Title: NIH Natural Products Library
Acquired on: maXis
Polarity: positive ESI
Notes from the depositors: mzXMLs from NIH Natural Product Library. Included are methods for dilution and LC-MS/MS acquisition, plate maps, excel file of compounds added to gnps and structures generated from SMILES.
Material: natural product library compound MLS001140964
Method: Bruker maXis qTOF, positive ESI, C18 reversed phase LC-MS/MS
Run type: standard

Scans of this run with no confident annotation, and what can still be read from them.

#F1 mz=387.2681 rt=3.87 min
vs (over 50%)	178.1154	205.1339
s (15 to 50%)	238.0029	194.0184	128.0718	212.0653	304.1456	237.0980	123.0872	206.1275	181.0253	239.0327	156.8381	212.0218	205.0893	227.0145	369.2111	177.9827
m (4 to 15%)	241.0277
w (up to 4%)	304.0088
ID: Tentative composition C20H36N4NaO2+. A better scan would help confirm this.

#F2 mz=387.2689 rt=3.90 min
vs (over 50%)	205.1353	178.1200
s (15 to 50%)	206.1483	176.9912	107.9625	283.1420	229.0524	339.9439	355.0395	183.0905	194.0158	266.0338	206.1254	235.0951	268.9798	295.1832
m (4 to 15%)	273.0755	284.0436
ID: Tentative composition C20H36N4NaO2+. A better scan would help confirm this. Some main peaks are unassigned, so the spectrum may be mixed.

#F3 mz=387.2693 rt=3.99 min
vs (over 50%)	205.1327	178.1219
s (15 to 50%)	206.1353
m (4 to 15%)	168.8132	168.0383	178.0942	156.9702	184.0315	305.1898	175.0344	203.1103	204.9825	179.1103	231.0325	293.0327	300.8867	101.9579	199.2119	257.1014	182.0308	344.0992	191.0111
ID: Tentative composition C20H36N4NaO2+. A better scan would help confirm this. (p = 0.89).
Fragment ions: 178.0942: C7H13N3NaO+

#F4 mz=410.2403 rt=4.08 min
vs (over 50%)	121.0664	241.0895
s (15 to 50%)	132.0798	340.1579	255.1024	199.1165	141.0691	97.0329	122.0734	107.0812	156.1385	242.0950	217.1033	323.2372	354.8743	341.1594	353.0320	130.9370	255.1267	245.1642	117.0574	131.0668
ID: [M+H]+ of C24H31N3O3; a weak lead is CCC(C)C(NC(=O)C1Cc2ccccc2CN1)C(=O)NCc1ccc(OC)cc1 or something close to it. (p = 0.65).
Structure candidates for C24H31N3O3 [M+H]+, most likely first: CCC(C)C(NC(=O)C1Cc2ccccc2CN1)C(=O)NCc1ccc(OC)cc1 40%; COc1ccc(CNC(=O)C(CC(C)C)NC(=O)C2Cc3ccccc3CN2)cc1 6%; other 54%
Fragment ions: 107.0812: C3H11N2O2+; 121.0664: C8H9O+; 132.0798: C9H10N+; 141.0691: C11H9+; 156.1385: C9H18NO+; 217.1033: C17H13+; 245.1642: C15H21N2O+; 255.1024: C16H15O3+

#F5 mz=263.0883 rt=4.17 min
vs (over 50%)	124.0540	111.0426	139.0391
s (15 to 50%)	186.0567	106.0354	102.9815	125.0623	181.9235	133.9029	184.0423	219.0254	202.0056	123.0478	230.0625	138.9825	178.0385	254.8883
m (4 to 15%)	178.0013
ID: Composition C14H15O5+; not identified further. A better scan would help confirm this. Some main peaks are unassigned, so the spectrum may be mixed.

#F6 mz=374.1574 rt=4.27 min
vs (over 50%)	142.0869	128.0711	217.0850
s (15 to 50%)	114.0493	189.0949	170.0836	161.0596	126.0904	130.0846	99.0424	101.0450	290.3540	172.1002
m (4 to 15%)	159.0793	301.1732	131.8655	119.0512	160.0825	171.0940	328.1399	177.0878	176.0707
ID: [M+H]+ of C20H23NO6; a weak lead is CCc1cc(=O)oc2c(C)c(OCC(=O)N3CCC(C(=O)O)CC3)ccc12 or something close to it.

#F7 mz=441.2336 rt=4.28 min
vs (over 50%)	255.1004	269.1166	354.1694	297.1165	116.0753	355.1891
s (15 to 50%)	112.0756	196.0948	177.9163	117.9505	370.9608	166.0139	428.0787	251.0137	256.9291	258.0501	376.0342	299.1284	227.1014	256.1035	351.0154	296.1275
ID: [M+H]+ of C25H32N2O5, probably Cc1oc2c(C)c3oc(=O)c(CCC(=O)NCCCN4CCOCC4)c(C)c3cc2c1C. (p = 0.79).
Structure candidates for C25H32N2O5 [M+H]+, most likely first: Cc1oc2c(C)c3oc(=O)c(CCC(=O)NCCCN4CCOCC4)c(C)c3cc2c1C 79%; other 21%
Fragment ions: 112.0756: C6H10NO+; 166.0139: C7H4NO4+; 227.1014: C10H15N2O4+; 296.1275: C18H18NO3+; 297.1165: C18H17O4+ (piece *C(=O)CCc1c(C)c2cc3c(C)c(C)oc3c(C)c2oc1=O); 299.1284: C18H19O4+ (piece *C(=O)CCc1c(C)c2cc3c(C)c(C)oc3c(C)c2oc1=O); 354.1694: C21H24NO4+ (piece *CCCNC(=O)CCc1c(C)c2cc3c(C)c(C)oc3c(C)c2oc1=O); 355.1891: C22H27O4+ (loss of C3H6N2O)

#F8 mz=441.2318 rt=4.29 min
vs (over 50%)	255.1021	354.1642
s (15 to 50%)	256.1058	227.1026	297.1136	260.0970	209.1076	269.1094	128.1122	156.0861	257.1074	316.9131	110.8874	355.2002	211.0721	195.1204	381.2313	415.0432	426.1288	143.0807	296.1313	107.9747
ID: [M+H]+ of C25H32N2O5; a weak lead is Cc1oc2c(C)c3oc(=O)c(CCC(=O)NCCCN4CCOCC4)c(C)c3cc2c1C or something close to it. A better scan would help confirm this. (p = 0.69).
Structure candidates for C25H32N2O5 [M+H]+, most likely first: Cc1oc2c(C)c3oc(=O)c(CCC(=O)NCCCN4CCOCC4)c(C)c3cc2c1C 35%; other 65%
Fragment ions: 143.0807: C6H11N2O2+; 209.1076: C14H13N2+; 211.0721: C9H11N2O4+; 227.1026: C10H15N2O4+; 255.1021: C16H15O3+; 296.1313: C18H18NO3+; 297.1136: C18H17O4+; 355.2002: C21H27N2O3+ (loss of C4H6O2)

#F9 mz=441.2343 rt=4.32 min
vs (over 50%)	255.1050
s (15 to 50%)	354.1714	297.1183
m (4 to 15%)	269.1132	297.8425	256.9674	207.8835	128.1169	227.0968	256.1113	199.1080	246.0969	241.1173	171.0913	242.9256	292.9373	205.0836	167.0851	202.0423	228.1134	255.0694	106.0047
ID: [M+H]+ of C25H32N2O5; probably Cc1oc2c(C)c3oc(=O)c(CCC(=O)NCCCN4CCOCC4)c(C)c3cc2c1C or a near isomer. Class: Coumarins and derivatives. (p = 0.75).
Structure candidates for C25H32N2O5 [M+H]+, most likely first: Cc1oc2c(C)c3oc(=O)c(CCC(=O)NCCCN4CCOCC4)c(C)c3cc2c1C 43%; other 57%
Fragment ions: 167.0851: C13H11+; 171.0913: C11H11N2+; 199.1080: C9H15N2O3+; 205.0836: C7H13N2O5+; 241.1173: C11H17N2O4+; 255.1050: C16H15O3+; 269.1132: C12H17N2O5+; 354.1714: C21H24NO4+ (loss of C4H9NO)

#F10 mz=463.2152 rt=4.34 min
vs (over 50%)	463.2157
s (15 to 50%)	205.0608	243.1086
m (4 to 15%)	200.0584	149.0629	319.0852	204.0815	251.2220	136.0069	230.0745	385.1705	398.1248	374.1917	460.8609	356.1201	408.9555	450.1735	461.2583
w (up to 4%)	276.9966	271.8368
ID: Tentative composition C25H32N2NaO5+. Another ion of the same compound would help confirm this. (p = 0.62).
Fragment ions: 204.0815: C15H10N+; 374.1917: C19H29NNaO5+ (loss of C6H3N); 385.1705: C19H26N2NaO5+ (loss of C6H6)

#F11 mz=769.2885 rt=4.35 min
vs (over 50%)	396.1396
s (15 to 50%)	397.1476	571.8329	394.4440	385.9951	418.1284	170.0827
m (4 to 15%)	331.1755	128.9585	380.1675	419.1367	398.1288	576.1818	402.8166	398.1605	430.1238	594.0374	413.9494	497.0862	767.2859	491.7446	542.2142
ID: [2M+Na]+ of C20H23NO6; a weak lead is Cc1c(C)c2ccc(OCC(=O)N3CCC(C(=O)O)CC3)c(C)c2oc1=O or something close to it. Class: Coumarins and derivatives. Another ion of the same compound would help confirm this. (p = 0.62).
Fragment ions: 170.0827: C8H12NO3+

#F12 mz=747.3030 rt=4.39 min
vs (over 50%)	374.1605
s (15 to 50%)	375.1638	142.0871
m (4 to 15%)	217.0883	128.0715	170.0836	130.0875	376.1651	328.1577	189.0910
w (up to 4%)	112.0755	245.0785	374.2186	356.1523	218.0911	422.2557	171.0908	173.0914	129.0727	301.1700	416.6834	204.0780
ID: Ranked ion formulas (unconfirmed): C29H51N2O20+ 0.13.

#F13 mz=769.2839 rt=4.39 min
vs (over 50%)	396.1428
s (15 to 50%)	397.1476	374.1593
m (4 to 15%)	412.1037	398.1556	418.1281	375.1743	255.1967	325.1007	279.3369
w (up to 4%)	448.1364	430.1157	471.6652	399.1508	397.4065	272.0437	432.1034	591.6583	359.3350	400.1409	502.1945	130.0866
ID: [2M+Na]+ of C20H23NO6; a weak lead is Cc1c(C)c2ccc(OCC(=O)N3CCC(C(=O)O)CC3)c(C)c2oc1=O or something close to it. Another ion of the same compound would help confirm this. (p = 0.56)

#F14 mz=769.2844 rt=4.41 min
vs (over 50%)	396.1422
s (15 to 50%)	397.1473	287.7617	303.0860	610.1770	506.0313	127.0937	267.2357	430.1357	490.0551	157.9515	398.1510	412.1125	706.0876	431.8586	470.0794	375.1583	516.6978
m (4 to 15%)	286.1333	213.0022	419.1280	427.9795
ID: [2M+Na]+ of C20H23NO6; a weak lead is Cc1c(C)c2ccc(OCC(=O)N3CCC(C(=O)O)CC3)c(C)c2oc1=O or something close to it. Another ion of the same compound would help confirm this. (p = 0.54).
Fragment ions: 267.2357: C17H31O2+

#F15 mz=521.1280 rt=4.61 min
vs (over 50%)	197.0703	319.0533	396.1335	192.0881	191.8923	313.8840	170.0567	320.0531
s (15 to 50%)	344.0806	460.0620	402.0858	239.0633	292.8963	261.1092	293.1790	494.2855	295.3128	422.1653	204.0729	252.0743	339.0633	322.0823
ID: [M+Na]+ of C28H22N2O7, probably EiM07-29406, O=C(COc1ccc2c(-c3ccccc3)cc(=O)oc2c1)NC(Cc1c[nH]c2ccc(O)cc12)C(=O)O. Another ion of the same compound would help confirm this. (p = 0.76).
Fragment ions: 170.0567: C9H9NNaO+
